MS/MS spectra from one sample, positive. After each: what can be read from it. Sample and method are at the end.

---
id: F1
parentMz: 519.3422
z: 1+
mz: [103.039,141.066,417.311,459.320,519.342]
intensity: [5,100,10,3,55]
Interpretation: Candidate ion formulas, none certain: C29H47N2O6+ (score 0.79, explains 94%). If C29H47N2O6+: fragments: 417.311 C25H41N2O3+, 141.066 C6H9N2O2+, 103.039 C4H7O3+. Retention 288 s.

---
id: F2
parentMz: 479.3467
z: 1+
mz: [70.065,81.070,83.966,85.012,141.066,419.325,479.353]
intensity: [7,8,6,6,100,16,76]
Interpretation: Small ions: 141.066 C6H9N2O2+, 81.070 C6H9+, 70.065 C4H8N+. Retention 289 s.

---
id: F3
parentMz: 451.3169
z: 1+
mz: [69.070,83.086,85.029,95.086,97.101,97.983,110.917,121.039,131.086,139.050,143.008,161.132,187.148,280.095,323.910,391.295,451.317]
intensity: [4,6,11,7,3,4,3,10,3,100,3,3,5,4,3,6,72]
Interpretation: Small ions: 139.050 C6H7N2O2+, 95.086 C7H11+, 85.029 C4H5O2+, 83.086 C6H11+. Retention 289 s.

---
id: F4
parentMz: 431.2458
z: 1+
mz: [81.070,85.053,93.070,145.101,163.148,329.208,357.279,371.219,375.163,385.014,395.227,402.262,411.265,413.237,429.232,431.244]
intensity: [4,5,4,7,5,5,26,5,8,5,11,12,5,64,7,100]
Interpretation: Small ions: 163.148 C12H19+, 145.101 C11H13+, 93.070 C7H9+, 81.070 C6H9+. Retention 295 s.

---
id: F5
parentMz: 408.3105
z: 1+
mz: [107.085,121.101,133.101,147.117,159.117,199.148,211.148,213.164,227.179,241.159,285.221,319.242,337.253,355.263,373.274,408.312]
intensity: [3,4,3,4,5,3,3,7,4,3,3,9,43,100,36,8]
label: [null,null,null,null,"C12H15+",null,null,"C16H21+",null,null,null,"C24H31+ loss of H11NO4","C24H33O+ loss of H9NO3","C24H35O2+ loss of 2 H2O + NH3","C24H37O3+ loss of H2O + NH3","C24H42NO4+ precursor"]
Interpretation: [M+NH4]+ of C24H38O4; a weak lead is 7alpha-hydroxy-3-oxo-5beta-cholan-24-oate, CC(CCC(=O)O)C1CCC2C3C(O)CC4CC(=O)CCC4(C)C3CCC12C or something close to it. (p = 0.68). Retention 295 s.
Candidates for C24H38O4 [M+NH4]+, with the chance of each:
Apocholic acid, CC(CCC(=O)O)C1CCC2=C3CCC4CC(O)CCC4(C)C3CC(O)C21C, p=30%
7alpha-hydroxy-3-oxo-5beta-cholan-24-oate, CC(CCC(=O)O)C1CCC2C3C(O)CC4CC(=O)CCC4(C)C3CCC12C, p=12%
not listed, p=58%

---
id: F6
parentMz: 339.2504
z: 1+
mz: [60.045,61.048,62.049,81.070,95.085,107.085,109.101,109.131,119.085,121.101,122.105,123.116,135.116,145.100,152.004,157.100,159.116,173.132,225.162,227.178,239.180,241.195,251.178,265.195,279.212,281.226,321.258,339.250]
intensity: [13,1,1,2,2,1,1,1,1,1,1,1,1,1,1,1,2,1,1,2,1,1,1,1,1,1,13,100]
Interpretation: The ion is C18H36NaO4+. Retention 298 s.

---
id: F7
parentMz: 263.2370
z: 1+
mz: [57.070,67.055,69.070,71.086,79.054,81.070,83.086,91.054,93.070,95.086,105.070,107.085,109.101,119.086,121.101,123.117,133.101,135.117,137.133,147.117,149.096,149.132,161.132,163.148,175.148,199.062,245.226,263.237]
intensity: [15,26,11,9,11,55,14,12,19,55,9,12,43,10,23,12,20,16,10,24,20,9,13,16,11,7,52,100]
label: ["C4H9+","C5H7+","C5H9+","C5H11+","C6H7+","C6H9+","C6H11+","C7H7+","C7H9+","C7H11+","C8H9+","C8H11+","C8H13+","C9H11+","C9H13+","C9H15+","C10H13+","C10H15+","C10H17+","C11H15+","C10H13O+","C11H17+","C12H17+","C12H19+","C13H19+ loss of C5H12O",null,"C18H29+ loss of H2O","C18H31O+ precursor"]
Interpretation: The ion is C18H31O+. (p = 1.00). Retention 299 s.

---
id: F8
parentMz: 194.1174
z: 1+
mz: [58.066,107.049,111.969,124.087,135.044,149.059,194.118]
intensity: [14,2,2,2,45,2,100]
label: ["C3H8N+",null,null,null,"C8H7O2+ loss of C3H9N","C9H9O2+ loss of C2H7N","C11H16NO2+ precursor"]
Interpretation: Tentatively (4-carboxyphenyl)methyl-trimethylazanium, C[N+](C)(C)Cc1ccc(C(=O)O)cc1 (C11H16NO2, [M]+). (p = 0.58). Retention 301 s.
Candidates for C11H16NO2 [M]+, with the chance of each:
(4-carboxyphenyl)methyl-trimethylazanium, C[N+](C)(C)Cc1ccc(C(=O)O)cc1, p=58%
(3-carboxyphenyl)methyl-trimethylazanium, C[N+](C)(C)Cc1cccc(C(=O)O)c1, p=6%
not listed, p=36%

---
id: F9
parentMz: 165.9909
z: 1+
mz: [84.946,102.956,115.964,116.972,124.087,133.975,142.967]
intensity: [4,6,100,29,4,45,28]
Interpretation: Reads as inorganic or metal-containing ion. (p = 0.80). Retention 301 s.

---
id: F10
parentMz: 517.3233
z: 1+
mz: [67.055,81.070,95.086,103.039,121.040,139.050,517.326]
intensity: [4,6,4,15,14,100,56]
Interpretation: Small ions: 139.050 C6H7N2O2+, 103.039 C4H7O3+, 81.070 C6H9+. Retention 302 s.

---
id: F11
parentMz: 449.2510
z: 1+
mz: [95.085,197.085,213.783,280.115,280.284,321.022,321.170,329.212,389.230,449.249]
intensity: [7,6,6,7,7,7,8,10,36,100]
label: ["C7H11+",null,null,null,null,null,"C18H25O5+","C21H29O3+","C21H34NaO5+ loss of C2H4O2","C23H38NaO7+ precursor"]
Interpretation: Best ion formula, uncertain: C23H38NaO7+. (p = 0.71). Retention 308 s.
Candidates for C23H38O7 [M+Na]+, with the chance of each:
Viteagnusin g, COC1OC2OC3(CCC2(O)C1O)C(C)CC(OC(C)=O)C1C(C)(C)CCCC13C, p=17%
not listed, p=83%

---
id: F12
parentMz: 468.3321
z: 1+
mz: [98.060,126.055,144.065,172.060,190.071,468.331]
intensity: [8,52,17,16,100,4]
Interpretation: Small ions: 144.065 C6H10NO3+, 126.055 C6H8NO2+, 98.060 C5H8NO+. Retention 309 s.

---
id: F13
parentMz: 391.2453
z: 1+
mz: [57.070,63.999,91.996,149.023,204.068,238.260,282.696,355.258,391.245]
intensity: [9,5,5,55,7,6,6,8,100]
label: ["C4H9+",null,null,"C8H5O3+",null,null,null,null,"C21H36NaO5+ precursor"]
Interpretation: Ion C21H36NaO5+, likely [M+Na]+ of C21H36O5; structure open. This scan alone may not settle the call. (p = 0.91). Retention 310 s.
Candidates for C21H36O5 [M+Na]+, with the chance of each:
Carboprost, CCCCCC(C)(O)C=CC1C(O)CC(O)C1CC=CCCCC(=O)O, p=15%
not listed, p=85%

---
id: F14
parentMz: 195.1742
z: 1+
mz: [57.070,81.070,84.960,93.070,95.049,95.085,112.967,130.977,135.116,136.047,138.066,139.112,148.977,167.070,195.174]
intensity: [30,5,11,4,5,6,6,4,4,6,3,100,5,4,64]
label: ["C4H9+","C6H9+",null,null,"C6H7O+","C7H11+",null,null,null,null,null,"C9H15O+ loss of C4H8",null,null,"C13H23O+ precursor"]
Interpretation: Ion C13H23O+, likely [M+H]+ of C13H22O; structure open. (p = 0.80). Retention 312 s.

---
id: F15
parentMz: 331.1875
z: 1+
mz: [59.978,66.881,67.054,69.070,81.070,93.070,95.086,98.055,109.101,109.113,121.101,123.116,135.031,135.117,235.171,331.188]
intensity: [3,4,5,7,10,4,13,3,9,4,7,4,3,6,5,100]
label: [null,null,"C5H7+","C5H9+","C6H9+","C7H9+","C7H11+",null,"C8H13+",null,"C9H13+","C9H15+",null,"C10H15+",null,"C18H28NaO4+ precursor"]
Interpretation: Ion C18H28NaO4+, likely [M+Na]+ of C18H28O4; structure open. (p = 0.70). Retention 315 s.
Candidates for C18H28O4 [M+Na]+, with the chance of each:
5-O-Methylembelin, CCCCCCCCCCCC1=C(O)C(=O)C=C(OC)C1=O, p=22%
3-dodecyl-2,5-dihydroxycyclohexa-2,5-diene-1,4-dione, CCCCCCCCCCCCC1=C(O)C(=O)C=C(O)C1=O, p=3%
not listed, p=75%

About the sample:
Organism or sample type: Homo sapiens
Instrument: Q Exactive
This injection: material: feces; treatment: Rox diet; clinical group: rheumatoid arthritis; time: day 0 of diet
Project: Pilot Data - Human Rheumatoid arthritis
MassIVE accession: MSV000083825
